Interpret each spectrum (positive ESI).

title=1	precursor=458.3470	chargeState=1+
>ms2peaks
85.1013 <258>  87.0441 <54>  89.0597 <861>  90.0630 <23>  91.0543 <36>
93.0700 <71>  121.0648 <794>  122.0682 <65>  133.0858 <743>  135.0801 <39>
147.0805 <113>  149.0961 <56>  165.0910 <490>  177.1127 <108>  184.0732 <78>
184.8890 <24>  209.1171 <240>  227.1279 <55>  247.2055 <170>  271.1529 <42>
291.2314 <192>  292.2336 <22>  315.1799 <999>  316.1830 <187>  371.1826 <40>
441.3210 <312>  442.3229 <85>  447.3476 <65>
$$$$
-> [M+NH4]+ of C25H44O6; a weak lead is CCCCCCCCCc1ccc(OCCOCCOCCOCCOCCO)cc1 or something close to it. Estimated probability 0.51. Eluted at 145 s.
Chance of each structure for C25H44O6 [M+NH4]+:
  CCCCCCC(C)(C)c1ccc(OCCOCCOCCOCCOCCO)cc1, p=0.28
  CCCCCCCCCc1ccc(OCCOCCOCCOCCOCCO)cc1, p=0.14
  other, p=0.58
Peaks:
  85.1013 C6H13+
  87.0441 C4H7O2+
  93.0700 C7H9+
  121.0648 C8H9O+
  147.0805 C10H11O+
  149.0961 C10H13O+
  165.0910 C10H13O2+
  209.1171 C12H17O3+
  227.1279 C12H19O4+
  247.2055 C17H27O+
  271.1529 C14H23O5+
  315.1799 C16H27O6+
  441.3210 C25H45O6+ (loss of NH3)

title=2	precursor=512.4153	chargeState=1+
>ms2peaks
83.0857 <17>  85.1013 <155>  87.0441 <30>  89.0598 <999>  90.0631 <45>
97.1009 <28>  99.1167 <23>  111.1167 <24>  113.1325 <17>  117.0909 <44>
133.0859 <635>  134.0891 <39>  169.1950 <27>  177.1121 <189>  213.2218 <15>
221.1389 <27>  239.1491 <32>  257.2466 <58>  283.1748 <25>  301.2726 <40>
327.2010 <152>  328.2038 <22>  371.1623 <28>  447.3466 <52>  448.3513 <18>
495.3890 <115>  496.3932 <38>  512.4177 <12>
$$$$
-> [M+NH4]+ of C26H54O8; probably Dodecylheptaglycol, CCCCCCCCCCCCOCCOCCOCCOCCOCCOCCOCCO or a near isomer. Estimated probability 0.70. Eluted at 149 s.
Chance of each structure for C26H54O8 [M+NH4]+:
  Dodecylheptaglycol, CCCCCCCCCCCCOCCOCCOCCOCCOCCOCCOCCO, p=0.70
  other, p=0.30
Peaks:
  85.1013 C6H13+
  89.0598 C4H9O2+
  117.0909 C6H13O2+
  133.0859 C6H13O3+
  177.1121 C8H17O4+
  257.2466 C16H33O2+
  327.2010 C14H31O8+
  495.3890 C26H55O8+ (loss of NH3)
  512.4177 C26H58NO8+ (precursor)

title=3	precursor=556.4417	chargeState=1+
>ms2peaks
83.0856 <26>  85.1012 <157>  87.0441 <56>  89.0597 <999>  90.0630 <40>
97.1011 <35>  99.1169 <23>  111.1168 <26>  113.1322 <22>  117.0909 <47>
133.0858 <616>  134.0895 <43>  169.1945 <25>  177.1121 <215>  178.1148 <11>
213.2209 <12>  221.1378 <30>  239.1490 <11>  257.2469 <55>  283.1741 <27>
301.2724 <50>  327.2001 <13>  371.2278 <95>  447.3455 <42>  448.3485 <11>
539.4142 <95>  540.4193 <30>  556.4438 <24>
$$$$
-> [M+NH4]+ of C28H58O9; a weak lead is Octaethylene glycol monododecyl ether, CCCCCCCCCCCCOCCOCCOCCOCCOCCOCCOCCOCCO or something close to it. Estimated probability 0.58. Eluted at 149 s.
Chance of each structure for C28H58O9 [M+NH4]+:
  Octaethylene glycol monododecyl ether, CCCCCCCCCCCCOCCOCCOCCOCCOCCOCCOCCOCCO, p=0.58
  other, p=0.42
Peaks:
  85.1012 C6H13+
  87.0441 C4H7O2+
  89.0597 C4H9O2+
  117.0909 C6H13O2+
  133.0858 C6H13O3+
  177.1121 C8H17O4+
  257.2469 C16H33O2+
  301.2724 C18H37O3+
  371.2278 C16H35O9+
  539.4142 C28H59O9+ (loss of NH3)
  556.4438 C28H62NO9+ (precursor)

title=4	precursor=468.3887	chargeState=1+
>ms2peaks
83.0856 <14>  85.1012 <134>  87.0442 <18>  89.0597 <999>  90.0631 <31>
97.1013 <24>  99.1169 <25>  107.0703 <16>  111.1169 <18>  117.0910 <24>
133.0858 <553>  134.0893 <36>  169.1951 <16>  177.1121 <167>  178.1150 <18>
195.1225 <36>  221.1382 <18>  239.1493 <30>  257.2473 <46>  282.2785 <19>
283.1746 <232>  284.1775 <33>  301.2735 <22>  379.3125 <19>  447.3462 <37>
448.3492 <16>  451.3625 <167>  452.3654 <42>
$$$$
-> Likely formula C24H50O7 ([M+NH4]+, ion C24H54NO7+). Estimated probability 0.82. Eluted at 149 s.
Chance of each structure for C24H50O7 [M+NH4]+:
  Hexaethylene glycol monododecyl ether, CCCCCCCCCCCCOCCOCCOCCOCCOCCOCCO, p=0.38
  CCCCCCCCCCC(C)OCCOCCOCCOCCOCCOCCO (in silico), p=0.05
  other, p=0.57
Peaks:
  85.1012 C6H13+
  257.2473 C16H33O2+
  283.1746 C12H27O7+
  451.3625 C24H51O7+ (loss of NH3)

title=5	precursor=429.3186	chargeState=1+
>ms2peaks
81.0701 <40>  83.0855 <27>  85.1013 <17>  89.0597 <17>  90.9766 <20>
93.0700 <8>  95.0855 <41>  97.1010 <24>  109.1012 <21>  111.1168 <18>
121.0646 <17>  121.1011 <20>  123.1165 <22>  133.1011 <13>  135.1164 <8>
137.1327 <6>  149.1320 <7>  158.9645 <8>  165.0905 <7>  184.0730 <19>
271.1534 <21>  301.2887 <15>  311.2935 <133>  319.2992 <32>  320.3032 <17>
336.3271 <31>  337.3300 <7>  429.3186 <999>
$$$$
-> [M+Na]+ of C22H46O6; probably Laureth-5, CCCCCCCCCCCCOCCOCCOCCOCCOCCO or a near isomer. This ion alone may not settle the call. Estimated probability 0.76. Eluted at 150 s.
Peaks:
  81.0701 C6H9+
  83.0855 C6H11+
  85.1013 C6H13+
  93.0700 C7H9+
  95.0855 C7H11+
  97.1010 C7H13+
  109.1012 C8H13+
  111.1168 C8H15+
  121.0646 C8H9O+
  121.1011 C9H13+
  123.1165 C9H15+
  133.1011 C10H13+
  135.1164 C10H15+
  137.1327 C10H17+
  149.1320 C11H17+
  165.0905 C10H13O2+
  271.1534 C12H24NaO5+
  311.2935 C20H39O2+
  319.2992 C20H40NaO+
  429.3186 C22H46NaO6+ (precursor)

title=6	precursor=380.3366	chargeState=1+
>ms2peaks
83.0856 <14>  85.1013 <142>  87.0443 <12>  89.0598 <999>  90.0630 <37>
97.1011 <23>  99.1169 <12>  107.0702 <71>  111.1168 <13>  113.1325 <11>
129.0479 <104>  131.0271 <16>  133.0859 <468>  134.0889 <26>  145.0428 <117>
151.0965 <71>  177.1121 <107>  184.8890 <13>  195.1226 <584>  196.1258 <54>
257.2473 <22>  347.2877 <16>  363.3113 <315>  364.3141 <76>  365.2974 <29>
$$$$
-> [M+NH4]+ of C20H42O5; probably 3,6,9,12-Tetraoxatetracosan-1-ol, CCCCCCCCCCCCOCCOCCOCCOCCO or a near isomer. Class: Organooxygen compounds. Estimated probability 0.82. Eluted at 150 s.
Chance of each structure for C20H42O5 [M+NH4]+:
  3,6,9,12-Tetraoxatetracosan-1-ol, CCCCCCCCCCCCOCCOCCOCCOCCO, p=0.82
  2-[2-[2-[2-(3-methylundecoxy)ethoxy]ethoxy]ethoxy]ethanol, CCCCCCCCC(C)CCOCCOCCOCCOCCO, p=0.06
  other, p=0.12
Peaks:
  85.1013 C6H13+
  107.0702 C4H11O3+
  151.0965 C6H15O4+
  195.1226 C8H19O5+
  363.3113 C20H43O5+ (loss of NH3)

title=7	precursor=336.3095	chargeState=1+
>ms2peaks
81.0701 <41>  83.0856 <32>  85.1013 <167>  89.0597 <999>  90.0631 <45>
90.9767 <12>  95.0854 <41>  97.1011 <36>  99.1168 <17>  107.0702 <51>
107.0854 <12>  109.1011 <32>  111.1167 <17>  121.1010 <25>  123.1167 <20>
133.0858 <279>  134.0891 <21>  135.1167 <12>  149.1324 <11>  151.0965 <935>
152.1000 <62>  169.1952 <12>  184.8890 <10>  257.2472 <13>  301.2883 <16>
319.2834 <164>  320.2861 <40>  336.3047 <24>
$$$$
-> [M+NH4]+ of C18H38O4; probably Triethylene Glycol Monododecyl Ether, CCCCCCCCCCCCOCCOCCOCCO or a near isomer. Estimated probability 0.72. Eluted at 150 s.
Chance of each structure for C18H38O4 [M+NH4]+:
  Triethylene Glycol Monododecyl Ether, CCCCCCCCCCCCOCCOCCOCCO, p=0.72
  2-[2-[2-(10-methylundecoxy)ethoxy]ethoxy]ethanol, CC(C)CCCCCCCCCOCCOCCOCCO, p=0.06
  2-[2-[2-(3-methylundecoxy)ethoxy]ethoxy]ethanol, CCCCCCCCC(C)CCOCCOCCOCCO, p=0.05
  2-[2-[2-(9-methylundecoxy)ethoxy]ethoxy]ethanol, CCC(C)CCCCCCCCOCCOCCOCCO, p=0.04
  2-[2-[2-(5-methylundecoxy)ethoxy]ethoxy]ethanol, CCCCCCC(C)CCCCOCCOCCOCCO, p=0.03
  other, p=0.10
Peaks:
  81.0701 C6H9+
  85.1013 C6H13+
  95.0854 C7H11+
  107.0702 C4H11O3+
  151.0965 C6H15O4+
  319.2834 C18H39O4+ (loss of NH3)

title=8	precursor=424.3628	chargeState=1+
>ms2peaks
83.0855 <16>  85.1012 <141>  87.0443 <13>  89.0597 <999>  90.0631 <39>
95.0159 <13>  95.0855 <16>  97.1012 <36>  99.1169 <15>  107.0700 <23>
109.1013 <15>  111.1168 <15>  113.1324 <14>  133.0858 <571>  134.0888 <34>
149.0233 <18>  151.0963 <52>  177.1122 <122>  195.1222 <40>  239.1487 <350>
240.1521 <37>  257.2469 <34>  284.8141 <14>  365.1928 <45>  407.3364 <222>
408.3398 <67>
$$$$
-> [M+NH4]+ of C22H46O6; probably Laureth-5, CCCCCCCCCCCCOCCOCCOCCOCCOCCO or a near isomer. Class: Organooxygen compounds. Estimated probability 0.81. Eluted at 151 s.
Chance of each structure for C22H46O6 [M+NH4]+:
  Laureth-5, CCCCCCCCCCCCOCCOCCOCCOCCOCCO, p=0.81
  other, p=0.19
Peaks:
  85.1012 C6H13+
  151.0963 C6H15O4+
  239.1487 C10H23O6+
  407.3364 C22H47O6+ (loss of NH3)

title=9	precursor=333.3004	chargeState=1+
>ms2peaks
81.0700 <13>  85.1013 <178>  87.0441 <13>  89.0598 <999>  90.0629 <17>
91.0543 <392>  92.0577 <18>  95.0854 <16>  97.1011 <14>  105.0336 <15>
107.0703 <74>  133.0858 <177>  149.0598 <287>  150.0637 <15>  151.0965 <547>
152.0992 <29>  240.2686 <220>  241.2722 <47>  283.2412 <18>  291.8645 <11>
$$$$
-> [M+H]+ of C19H40O4; a weak lead is 2-[2-(2-tridecoxyethoxy)ethoxy]ethanol, CCCCCCCCCCCCCOCCOCCOCCO or something close to it. Class: Organooxygen compounds. Estimated probability 0.62. Eluted at 155 s.
Chance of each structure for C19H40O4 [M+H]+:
  2-[2-(2-tridecoxyethoxy)ethoxy]ethanol, CCCCCCCCCCCCCOCCOCCOCCO, p=0.62
  2-[2-[2-(11-methyldodecoxy)ethoxy]ethoxy]ethanol, CC(C)CCCCCCCCCCOCCOCCOCCO, p=0.04
  other, p=0.34
Peaks:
  85.1013 C6H13+
  91.0543 C7H7+
  107.0703 C4H11O3+
  151.0965 C6H15O4+

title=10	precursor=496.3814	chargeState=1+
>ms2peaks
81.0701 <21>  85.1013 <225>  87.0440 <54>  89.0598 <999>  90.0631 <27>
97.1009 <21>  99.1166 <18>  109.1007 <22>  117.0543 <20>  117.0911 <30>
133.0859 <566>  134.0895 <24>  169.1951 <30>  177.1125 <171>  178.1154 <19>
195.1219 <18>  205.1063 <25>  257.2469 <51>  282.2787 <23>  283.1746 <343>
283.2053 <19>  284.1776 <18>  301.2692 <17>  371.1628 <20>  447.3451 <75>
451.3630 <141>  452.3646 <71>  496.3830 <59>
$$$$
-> Likely formula C25H50O8 ([M+NH4]+, ion C25H54NO8+). Estimated probability 0.75. Eluted at 157 s.
Chance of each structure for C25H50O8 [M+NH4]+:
  CCCCCCCCCCCCOCCOCCOCCOCCOCCOCCOC=O (in silico), p=0.16
  other, p=0.84
Peaks:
  85.1013 C6H13+
  87.0440 C4H7O2+
  89.0598 C4H9O2+
  133.0859 C6H13O3+
  177.1125 C8H17O4+
  257.2469 C16H33O2+
  283.1746 C12H27O7+
  451.3630 C24H51O7+ (loss of CH3NO)
  496.3830 C25H54NO8+ (precursor)

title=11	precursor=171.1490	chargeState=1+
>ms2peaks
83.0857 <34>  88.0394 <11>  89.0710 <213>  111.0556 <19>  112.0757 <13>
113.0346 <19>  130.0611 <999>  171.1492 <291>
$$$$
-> Likely formula C9H18N2O ([M+H]+, ion C9H19N2O+). Much of the strong signal is not assigned to this ion. Eluted at 160 s.

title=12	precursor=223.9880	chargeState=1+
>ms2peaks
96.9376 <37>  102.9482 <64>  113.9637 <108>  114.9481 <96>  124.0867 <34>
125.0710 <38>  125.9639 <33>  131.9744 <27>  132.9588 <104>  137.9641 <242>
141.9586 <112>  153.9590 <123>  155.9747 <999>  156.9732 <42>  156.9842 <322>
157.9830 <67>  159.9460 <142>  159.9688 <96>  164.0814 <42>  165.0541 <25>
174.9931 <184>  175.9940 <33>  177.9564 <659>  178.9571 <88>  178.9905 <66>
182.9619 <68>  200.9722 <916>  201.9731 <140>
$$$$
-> Likely inorganic or metal-containing ion. Estimated probability 0.80. Eluted at 162 s.

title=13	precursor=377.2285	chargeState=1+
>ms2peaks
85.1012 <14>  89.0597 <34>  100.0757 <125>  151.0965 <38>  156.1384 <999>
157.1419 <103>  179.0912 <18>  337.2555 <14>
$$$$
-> Likely formula C17H32N2O7 ([M+H]+, ion C17H33N2O7+). This scan alone may not settle the call. Estimated probability 0.82. Eluted at 162 s.
Peaks:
  100.0757 C5H10NO+
  156.1384 C9H18NO+

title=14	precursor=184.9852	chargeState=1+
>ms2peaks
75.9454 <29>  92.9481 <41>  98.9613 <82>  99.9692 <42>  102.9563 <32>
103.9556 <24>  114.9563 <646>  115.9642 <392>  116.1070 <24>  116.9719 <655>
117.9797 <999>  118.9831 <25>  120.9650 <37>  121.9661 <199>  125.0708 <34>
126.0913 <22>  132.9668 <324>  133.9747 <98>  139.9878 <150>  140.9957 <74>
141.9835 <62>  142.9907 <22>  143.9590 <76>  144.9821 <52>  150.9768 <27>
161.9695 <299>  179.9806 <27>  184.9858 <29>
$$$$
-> Likely inorganic or metal-containing ion. Estimated probability 0.80. Eluted at 162 s.

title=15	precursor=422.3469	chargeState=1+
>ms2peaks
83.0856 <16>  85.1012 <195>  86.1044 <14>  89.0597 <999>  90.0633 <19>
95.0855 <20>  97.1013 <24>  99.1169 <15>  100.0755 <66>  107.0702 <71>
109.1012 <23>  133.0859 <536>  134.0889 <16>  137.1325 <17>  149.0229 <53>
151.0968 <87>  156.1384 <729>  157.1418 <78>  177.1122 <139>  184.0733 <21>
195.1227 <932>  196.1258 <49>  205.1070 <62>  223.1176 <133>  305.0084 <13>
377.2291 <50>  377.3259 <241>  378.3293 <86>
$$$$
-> Ion formula probably C22H48NO6+. Class: Carboxylic acids and derivatives. Estimated probability 0.86. Eluted at 162 s.
Peaks:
  85.1012 C6H13+
  107.0702 C4H11O3+
  151.0968 C6H15O4+
  156.1384 C9H18NO+
  195.1227 C8H19O5+
  205.1070 C9H17O5+
  223.1176 C9H19O6+
  377.3259 C21H45O5+ (loss of CH3NO)

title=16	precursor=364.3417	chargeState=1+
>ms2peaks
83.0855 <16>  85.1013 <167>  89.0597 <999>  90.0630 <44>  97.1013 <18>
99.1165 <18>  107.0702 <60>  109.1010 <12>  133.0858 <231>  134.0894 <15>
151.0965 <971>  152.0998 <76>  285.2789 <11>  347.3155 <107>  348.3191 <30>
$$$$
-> [M+NH4]+ of C20H42O4; a weak lead is 2-[2-(2-tetradecoxyethoxy)ethoxy]ethanol, CCCCCCCCCCCCCCOCCOCCOCCO or something close to it. Estimated probability 0.61. Eluted at 163 s.
Chance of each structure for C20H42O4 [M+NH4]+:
  2-[2-(2-tetradecoxyethoxy)ethoxy]ethanol, CCCCCCCCCCCCCCOCCOCCOCCO, p=0.61
  other, p=0.39
Peaks:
  85.1013 C6H13+
  107.0702 C4H11O3+
  151.0965 C6H15O4+
  347.3155 C20H43O4+ (loss of NH3)

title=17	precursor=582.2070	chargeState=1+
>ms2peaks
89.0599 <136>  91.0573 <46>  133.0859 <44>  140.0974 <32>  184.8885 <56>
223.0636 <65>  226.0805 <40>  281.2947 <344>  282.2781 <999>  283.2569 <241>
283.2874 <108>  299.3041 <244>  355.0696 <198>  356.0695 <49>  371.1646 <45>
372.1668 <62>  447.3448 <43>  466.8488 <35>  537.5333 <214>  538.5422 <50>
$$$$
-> Likely siloxane background ion. This scan alone may not settle the call. Estimated probability 0.93. Eluted at 164 s.

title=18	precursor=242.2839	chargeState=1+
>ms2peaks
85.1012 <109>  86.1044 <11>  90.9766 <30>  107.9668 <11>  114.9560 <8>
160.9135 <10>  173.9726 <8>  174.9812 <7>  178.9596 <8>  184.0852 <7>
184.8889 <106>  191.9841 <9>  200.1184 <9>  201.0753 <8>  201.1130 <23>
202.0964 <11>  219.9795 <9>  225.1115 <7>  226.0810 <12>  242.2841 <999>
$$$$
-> Ion formula C16H36N+; adduct and structure open. Eluted at 165 s.

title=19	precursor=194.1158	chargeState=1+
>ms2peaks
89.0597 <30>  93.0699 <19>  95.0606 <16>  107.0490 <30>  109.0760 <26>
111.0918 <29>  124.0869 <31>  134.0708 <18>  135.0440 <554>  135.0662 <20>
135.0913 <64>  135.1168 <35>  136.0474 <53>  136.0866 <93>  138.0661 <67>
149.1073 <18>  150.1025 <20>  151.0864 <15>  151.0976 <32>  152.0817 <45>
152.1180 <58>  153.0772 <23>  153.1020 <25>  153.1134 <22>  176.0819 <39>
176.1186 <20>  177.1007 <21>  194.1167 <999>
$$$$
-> Unknown. Eluted at 166 s.

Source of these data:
Mass spectrometer: Q Exactive
This injection: run type: blank; method: C18 UHPLC, Q Exactive, positive mode
Data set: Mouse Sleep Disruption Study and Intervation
